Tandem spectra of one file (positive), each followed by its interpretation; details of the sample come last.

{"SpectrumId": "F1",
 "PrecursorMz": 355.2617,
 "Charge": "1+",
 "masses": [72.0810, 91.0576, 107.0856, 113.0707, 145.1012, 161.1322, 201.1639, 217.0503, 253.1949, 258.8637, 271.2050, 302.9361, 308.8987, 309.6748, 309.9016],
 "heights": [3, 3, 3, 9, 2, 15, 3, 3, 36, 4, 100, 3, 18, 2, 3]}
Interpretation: Best ion formula, uncertain: C24H35O2+. (p = 0.80). tR 8.3 min.
Peak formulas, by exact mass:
- 161.1322: C12H17+
- 253.1949: C19H25+
- 271.2050: C19H27O+ (C5H8O lost)

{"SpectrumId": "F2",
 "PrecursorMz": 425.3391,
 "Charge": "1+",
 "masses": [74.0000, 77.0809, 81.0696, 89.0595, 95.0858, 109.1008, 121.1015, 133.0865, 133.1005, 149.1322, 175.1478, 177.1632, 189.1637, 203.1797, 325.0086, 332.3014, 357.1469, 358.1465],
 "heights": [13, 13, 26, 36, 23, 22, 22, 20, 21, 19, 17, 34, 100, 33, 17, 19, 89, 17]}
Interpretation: Best ion formula, uncertain: C29H45O2+. (p = 0.80). tR 8.4 min.
Peak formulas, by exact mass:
- 81.0696: C6H9+
- 95.0858: C7H11+
- 109.1008: C8H13+
- 121.1015: C9H13+
- 133.1005: C10H13+
- 149.1322: C11H17+
- 175.1478: C13H19+
- 177.1632: C13H21+
- 189.1637: C14H21+
- 203.1797: C15H23+

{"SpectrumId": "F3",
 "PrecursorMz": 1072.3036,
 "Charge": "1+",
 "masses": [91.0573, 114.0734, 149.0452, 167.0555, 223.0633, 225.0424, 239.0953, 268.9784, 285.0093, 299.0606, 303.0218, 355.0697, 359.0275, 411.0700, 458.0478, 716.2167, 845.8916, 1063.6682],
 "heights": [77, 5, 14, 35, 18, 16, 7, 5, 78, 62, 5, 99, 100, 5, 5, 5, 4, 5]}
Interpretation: Likely siloxane background ion. (p = 0.95). tR 8.5 min.

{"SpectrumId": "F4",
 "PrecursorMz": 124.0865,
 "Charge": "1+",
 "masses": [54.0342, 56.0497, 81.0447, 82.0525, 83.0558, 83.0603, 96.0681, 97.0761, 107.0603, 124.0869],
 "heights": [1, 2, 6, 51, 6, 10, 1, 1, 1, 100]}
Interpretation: Likely formula C6H9N3 ([M+H]+, ion C6H10N3+). (p = 0.84). tR 11.2 min.
Peak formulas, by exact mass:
- 81.0447: C4H5N2+ (C2H5N lost)
- 83.0603: C4H7N2+ (C2H3N lost)
- 124.0869: C6H10N3+ (precursor)

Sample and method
Species: Ovis aries
Mass spectrometer: Q Exactive
Material: feces
Extract: 50% methanol
Method: LC-MS/MS, Q Exactive, DDA
Project: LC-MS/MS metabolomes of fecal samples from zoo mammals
